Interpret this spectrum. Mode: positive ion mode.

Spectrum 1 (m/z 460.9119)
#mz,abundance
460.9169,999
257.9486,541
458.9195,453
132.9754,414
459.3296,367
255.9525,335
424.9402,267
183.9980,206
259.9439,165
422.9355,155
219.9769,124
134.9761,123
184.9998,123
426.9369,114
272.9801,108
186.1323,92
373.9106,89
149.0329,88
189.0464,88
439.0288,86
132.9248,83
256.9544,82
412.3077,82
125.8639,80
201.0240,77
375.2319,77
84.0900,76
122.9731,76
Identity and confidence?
Reads as inorganic or metal-containing ion. This scan alone may not settle the call. Retention time: 358 s.

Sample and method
Sample origin: Cyanobacteria
Acquired on: maXis
Preparation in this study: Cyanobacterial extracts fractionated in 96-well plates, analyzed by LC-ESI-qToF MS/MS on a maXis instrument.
Method: LC-ESI-qToF MS/MS, maXis
Data set: Cyanobacteria
Accession: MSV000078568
